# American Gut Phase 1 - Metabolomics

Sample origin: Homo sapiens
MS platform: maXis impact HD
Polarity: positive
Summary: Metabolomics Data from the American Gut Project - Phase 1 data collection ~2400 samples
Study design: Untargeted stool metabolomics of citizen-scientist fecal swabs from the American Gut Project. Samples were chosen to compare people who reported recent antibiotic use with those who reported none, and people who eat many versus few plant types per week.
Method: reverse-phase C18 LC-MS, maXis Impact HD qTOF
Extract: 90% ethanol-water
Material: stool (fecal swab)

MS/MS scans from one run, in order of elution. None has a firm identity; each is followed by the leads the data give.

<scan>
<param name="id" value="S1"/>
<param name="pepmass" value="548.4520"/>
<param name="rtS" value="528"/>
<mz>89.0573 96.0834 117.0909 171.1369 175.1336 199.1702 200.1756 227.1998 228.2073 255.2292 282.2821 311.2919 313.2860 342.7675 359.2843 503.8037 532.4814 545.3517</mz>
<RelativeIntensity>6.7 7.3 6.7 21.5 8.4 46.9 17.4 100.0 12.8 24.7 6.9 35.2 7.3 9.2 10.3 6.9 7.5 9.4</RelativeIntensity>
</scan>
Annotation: Tentative composition C30H62NO7+. (p = 0.84).
Assigned peaks: 227.1998: C14H27O2+; 171.1369: C10H19O2+; 117.0909: C6H13O2+

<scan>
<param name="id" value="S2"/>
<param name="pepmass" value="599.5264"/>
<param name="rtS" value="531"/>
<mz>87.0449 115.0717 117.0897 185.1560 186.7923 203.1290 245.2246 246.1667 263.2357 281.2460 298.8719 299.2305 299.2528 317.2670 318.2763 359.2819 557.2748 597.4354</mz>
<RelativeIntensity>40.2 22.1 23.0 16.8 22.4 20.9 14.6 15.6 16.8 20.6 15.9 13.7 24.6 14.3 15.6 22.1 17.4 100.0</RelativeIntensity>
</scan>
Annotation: Unassigned.

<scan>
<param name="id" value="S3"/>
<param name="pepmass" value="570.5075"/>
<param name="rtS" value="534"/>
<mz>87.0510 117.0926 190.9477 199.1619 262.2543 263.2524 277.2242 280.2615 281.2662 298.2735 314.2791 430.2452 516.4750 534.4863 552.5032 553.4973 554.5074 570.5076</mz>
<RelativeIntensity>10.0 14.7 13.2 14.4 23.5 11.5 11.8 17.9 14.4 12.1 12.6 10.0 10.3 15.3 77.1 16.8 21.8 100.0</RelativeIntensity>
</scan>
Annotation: Tentative composition C34H68NO5+.

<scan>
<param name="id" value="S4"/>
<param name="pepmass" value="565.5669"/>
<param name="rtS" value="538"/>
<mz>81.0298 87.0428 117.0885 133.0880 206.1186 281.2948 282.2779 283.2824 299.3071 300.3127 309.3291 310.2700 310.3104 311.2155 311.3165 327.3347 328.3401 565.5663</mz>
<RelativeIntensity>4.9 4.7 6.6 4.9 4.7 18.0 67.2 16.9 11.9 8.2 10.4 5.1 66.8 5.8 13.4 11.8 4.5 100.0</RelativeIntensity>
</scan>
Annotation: Likely N-[2-(hexadecanoylamino)ethyl]octadecanamide, CCCCCCCCCCCCCCCCCC(=O)NCCNC(=O)CCCCCCCCCCCCCCC or a close isomer (C36H72N2O2, [M+H]+). This scan alone may not settle the call. (p = 0.74).
Assigned peaks: 565.5663: C36H73N2O2+ (precursor); 310.3104: C20H40NO+; 282.2779: C18H36NO+; 281.2948: C18H37N2+
Candidates for C36H72N2O2 [M+H]+, with the chance of each: N-[2-(hexadecanoylamino)ethyl]octadecanamide, CCCCCCCCCCCCCCCCCC(=O)NCCNC(=O)CCCCCCCCCCCCCCC, p=0.74; other, p=0.26

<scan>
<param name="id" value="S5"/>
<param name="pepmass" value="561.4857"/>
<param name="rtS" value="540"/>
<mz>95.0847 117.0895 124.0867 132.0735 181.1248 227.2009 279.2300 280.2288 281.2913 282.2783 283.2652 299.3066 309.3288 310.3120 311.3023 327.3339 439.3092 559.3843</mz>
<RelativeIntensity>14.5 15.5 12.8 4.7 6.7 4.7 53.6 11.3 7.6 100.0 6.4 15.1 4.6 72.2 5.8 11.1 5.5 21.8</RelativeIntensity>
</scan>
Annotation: Tentative composition C36H65O4+. This scan alone may not settle the call. Some main peaks are unassigned, so the spectrum may be mixed.

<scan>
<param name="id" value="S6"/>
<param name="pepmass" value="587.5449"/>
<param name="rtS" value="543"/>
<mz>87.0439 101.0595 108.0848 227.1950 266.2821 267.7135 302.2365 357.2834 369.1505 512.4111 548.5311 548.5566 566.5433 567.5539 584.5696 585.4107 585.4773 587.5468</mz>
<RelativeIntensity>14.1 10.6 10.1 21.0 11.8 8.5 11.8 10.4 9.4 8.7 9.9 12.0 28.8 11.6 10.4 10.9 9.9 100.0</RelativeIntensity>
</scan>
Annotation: Small ions: 101.0595 C5H9O2+, 87.0439 C4H7O2+.

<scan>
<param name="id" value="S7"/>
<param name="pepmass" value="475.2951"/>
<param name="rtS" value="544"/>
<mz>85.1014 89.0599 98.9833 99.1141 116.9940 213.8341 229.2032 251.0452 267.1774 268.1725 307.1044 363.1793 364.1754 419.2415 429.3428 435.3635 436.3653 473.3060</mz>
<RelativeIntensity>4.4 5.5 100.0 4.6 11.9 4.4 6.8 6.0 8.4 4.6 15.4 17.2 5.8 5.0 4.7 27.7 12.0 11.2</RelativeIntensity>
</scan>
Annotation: Tentative composition C28H44O4P+. This scan alone may not settle the call. (p = 0.75).
Assigned peaks: 98.9833: H4O4P+; 85.1014: C6H13+

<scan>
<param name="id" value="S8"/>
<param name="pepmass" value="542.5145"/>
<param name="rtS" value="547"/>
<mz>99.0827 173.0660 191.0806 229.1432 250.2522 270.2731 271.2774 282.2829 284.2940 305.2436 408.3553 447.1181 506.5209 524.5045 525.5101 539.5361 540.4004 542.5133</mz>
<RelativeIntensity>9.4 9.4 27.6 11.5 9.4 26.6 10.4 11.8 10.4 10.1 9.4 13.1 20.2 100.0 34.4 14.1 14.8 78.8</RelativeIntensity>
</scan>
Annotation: C33H68NO4+; most likely C33H67NO4 as [M+H]+. No structure assigned. (p = 0.81).
Assigned peaks: 542.5133: C33H68NO4+ (precursor); 524.5045: C33H66NO3+; 284.2940: C18H38NO+; 250.2522: C17H32N+; 229.1432: C12H21O4+

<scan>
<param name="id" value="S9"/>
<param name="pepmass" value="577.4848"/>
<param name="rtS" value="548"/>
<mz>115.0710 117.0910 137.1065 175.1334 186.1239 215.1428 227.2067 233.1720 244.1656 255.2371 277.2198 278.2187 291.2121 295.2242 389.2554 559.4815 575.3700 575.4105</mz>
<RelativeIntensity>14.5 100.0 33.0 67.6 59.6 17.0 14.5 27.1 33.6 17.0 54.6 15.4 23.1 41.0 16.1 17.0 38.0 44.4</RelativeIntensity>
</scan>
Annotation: Tentative composition C36H65O5+. This scan alone may not settle the call.

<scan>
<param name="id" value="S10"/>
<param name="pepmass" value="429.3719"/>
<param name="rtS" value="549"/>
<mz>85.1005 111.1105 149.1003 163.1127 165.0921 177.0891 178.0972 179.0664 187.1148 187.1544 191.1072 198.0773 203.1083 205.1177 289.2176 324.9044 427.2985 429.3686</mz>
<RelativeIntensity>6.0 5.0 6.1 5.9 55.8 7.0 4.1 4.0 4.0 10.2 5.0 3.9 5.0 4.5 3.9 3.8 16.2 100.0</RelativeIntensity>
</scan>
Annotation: Small ions: 85.1005 C6H13+.

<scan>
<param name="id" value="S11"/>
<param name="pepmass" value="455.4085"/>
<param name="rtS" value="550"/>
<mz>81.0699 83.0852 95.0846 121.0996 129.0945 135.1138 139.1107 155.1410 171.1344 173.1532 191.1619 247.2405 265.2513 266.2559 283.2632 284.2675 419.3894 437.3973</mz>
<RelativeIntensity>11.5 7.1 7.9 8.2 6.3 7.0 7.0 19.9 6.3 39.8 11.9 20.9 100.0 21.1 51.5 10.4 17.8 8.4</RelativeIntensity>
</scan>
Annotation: Likely FAHFA 28:0, CCCCCCCCCC(=O)OC(CCCCCCCCC)CCCCCCCC(=O)O or a close isomer (C28H54O4, [M+H]+). Class: Fatty Acyls. (p = 0.77).
Assigned peaks: 437.3973: C28H53O3+; 283.2632: C18H35O2+; 265.2513: C18H33O+; 247.2405: C18H31+; 173.1532: C10H21O2+; 139.1107: C9H15O+; 95.0846: C7H11+; 83.0852: C6H11+; 81.0699: C6H9+
Candidates for C28H54O4 [M+H]+, with the chance of each: 12-decanoyloxyoctadecanoic acid, CCCCCCCCCC(=O)OC(CCCCCC)CCCCCCCCCCC(=O)O, p=0.11; FAHFA 28:0, CCCCCCCCCC(=O)OC(CCCCCCCCC)CCCCCCCC(=O)O, p=0.10; other, p=0.79

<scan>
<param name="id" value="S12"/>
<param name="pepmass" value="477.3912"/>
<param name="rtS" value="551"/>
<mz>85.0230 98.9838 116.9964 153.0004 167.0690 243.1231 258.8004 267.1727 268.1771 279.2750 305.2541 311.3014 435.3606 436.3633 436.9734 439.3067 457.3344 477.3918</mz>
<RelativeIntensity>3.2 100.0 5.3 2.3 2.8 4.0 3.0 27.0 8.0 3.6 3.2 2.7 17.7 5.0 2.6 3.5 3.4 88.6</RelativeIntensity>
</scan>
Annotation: [M+Na]+ of C28H54O4; a weak lead is 3-dodecanoyloxyhexadecanoic acid, CCCCCCCCCCCCCC(CC(=O)O)OC(=O)CCCCCCCCCCC or something close to it. Class: Fatty Acyls. Another ion of the same compound would help confirm this. (p = 0.61)

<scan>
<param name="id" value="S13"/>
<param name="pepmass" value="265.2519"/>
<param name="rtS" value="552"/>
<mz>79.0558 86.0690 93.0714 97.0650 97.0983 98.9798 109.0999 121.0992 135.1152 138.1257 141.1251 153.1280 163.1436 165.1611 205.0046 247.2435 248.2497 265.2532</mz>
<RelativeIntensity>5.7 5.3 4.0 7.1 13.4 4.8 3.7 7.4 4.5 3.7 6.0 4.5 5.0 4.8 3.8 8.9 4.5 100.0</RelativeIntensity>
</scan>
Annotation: Ion formula C18H33O+; adduct and structure open.

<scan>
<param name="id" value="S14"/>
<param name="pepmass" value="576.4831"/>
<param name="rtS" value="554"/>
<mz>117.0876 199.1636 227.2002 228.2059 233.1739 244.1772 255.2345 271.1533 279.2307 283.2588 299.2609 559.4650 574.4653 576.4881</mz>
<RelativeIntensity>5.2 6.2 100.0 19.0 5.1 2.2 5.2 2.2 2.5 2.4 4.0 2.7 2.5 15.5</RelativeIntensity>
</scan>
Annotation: Tentative composition C32H66NO7+. Another ion of the same compound would help confirm this. (p = 0.77).
Assigned peaks: 576.4881: C32H66NO7+ (precursor); 233.1739: C12H25O4+; 227.2002: C14H27O2+

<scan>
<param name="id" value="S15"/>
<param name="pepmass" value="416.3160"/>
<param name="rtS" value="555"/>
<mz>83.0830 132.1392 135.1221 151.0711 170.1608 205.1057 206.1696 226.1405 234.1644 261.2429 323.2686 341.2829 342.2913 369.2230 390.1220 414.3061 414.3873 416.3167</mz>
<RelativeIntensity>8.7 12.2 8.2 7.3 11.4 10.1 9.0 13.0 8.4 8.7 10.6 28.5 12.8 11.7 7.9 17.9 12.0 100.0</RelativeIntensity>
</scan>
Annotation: Ion formula C26H42NO3+; adduct and structure open.

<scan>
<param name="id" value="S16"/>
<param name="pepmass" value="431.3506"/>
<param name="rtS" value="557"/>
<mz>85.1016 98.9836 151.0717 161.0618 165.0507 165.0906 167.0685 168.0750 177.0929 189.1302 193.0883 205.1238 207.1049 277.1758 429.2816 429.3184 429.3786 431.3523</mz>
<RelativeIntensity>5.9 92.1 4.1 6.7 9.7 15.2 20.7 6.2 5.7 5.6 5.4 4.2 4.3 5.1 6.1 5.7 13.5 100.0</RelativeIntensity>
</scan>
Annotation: Tentative composition C28H47O3+. This scan alone may not settle the call. Some main peaks are unassigned, so the spectrum may be mixed.

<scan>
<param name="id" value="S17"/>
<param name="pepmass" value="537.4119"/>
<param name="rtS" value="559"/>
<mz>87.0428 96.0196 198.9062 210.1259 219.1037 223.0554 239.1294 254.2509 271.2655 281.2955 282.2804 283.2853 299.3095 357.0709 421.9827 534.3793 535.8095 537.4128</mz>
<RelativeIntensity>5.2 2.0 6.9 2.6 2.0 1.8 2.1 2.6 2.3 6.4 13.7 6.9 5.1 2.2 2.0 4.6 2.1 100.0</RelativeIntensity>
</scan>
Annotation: Tentative composition C30H58NaO6+. Another ion of the same compound would help confirm this.

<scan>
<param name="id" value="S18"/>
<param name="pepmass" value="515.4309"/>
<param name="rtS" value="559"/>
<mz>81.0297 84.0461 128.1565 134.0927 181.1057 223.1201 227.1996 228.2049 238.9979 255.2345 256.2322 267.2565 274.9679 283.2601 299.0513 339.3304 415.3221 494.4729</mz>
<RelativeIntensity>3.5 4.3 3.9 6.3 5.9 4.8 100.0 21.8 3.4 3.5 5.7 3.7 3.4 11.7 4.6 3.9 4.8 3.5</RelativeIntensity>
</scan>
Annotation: Tentative composition C30H59O6+. This scan alone may not settle the call. (p = 0.89).
Assigned peaks: 227.1996: C14H27O2+
Candidates for C30H58O6 [M+H]+, with the chance of each: 2-[2-(2-dodecanoyloxyethoxy)ethoxy]ethyl dodecanoate, CCCCCCCCCCCC(=O)OCCOCCOCCOC(=O)CCCCCCCCCCC, p=0.11; other, p=0.89

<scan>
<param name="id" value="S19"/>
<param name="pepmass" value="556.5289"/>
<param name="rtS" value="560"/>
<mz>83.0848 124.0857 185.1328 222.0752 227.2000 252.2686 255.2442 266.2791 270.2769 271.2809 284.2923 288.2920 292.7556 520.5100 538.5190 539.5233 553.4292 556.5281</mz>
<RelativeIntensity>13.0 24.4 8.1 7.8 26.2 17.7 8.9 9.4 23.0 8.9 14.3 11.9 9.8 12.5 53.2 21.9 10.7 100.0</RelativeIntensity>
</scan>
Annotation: Tentatively the lipid Cer 34:0;O3 (C34H69NO4, [M+H]+).

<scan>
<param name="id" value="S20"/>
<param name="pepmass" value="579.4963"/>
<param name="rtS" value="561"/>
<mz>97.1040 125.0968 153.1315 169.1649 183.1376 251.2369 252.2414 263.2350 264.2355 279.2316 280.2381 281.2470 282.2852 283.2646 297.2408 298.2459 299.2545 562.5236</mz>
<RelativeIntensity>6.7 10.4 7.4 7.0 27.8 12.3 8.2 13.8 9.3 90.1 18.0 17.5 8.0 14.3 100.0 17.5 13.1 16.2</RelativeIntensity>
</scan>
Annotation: Tentative composition C36H67O5+. (p = 0.59).
Assigned peaks: 297.2408: C18H33O3+; 281.2470: C18H33O2+; 279.2316: C18H31O2+; 251.2369: C17H31O+; 183.1376: C11H19O2+; 125.0968: C8H13O+

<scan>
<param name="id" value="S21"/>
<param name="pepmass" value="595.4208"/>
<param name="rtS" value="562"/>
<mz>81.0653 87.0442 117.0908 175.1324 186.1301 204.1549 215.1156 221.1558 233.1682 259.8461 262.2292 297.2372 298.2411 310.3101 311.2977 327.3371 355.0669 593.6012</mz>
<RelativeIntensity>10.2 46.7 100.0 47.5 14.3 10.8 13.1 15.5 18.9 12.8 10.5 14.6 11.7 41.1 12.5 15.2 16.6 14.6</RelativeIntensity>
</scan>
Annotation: Small ions: 117.0908 C6H13O2+, 87.0442 C4H7O2+.

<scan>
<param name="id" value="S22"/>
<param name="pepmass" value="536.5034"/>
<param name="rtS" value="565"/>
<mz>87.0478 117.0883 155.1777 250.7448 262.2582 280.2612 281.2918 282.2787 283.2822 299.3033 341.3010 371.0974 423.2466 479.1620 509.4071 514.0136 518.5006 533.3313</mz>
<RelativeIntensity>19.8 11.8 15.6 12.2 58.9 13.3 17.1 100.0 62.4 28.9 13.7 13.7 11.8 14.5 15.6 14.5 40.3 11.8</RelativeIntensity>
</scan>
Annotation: Tentatively the lipid Cer 34:2;O2 (C34H65NO3, [M+H]+). Some main peaks are unassigned, so the spectrum may be mixed.

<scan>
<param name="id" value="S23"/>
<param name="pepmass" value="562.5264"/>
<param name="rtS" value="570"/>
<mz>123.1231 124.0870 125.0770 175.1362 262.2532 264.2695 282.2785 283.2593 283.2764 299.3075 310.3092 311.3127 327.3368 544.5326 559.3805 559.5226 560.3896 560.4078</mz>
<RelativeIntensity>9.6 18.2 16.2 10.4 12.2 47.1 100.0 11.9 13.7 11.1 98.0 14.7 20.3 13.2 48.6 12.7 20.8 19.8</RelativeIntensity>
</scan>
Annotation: Unassigned.

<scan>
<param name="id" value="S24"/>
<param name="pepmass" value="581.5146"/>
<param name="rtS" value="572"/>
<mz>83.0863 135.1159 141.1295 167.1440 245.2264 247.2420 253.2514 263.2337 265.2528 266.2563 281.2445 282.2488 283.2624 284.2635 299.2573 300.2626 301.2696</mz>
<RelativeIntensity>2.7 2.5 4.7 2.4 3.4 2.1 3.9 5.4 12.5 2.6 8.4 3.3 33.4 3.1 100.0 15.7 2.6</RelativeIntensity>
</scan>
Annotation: Tentative composition C36H69O5+. (p = 0.54).
Assigned peaks: 299.2573: C18H35O3+; 283.2624: C18H35O2+; 265.2528: C18H33O+

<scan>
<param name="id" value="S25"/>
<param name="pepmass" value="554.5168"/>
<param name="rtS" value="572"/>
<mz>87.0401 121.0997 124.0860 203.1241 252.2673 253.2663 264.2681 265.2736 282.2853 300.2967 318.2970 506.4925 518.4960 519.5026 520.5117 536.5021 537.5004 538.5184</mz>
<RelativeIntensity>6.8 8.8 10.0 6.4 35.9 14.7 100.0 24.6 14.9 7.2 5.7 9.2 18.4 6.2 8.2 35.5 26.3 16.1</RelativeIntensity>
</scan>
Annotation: Mass differences fit 2 H2O to 518.4960. Small ions: 124.0860 C6H10N3+.
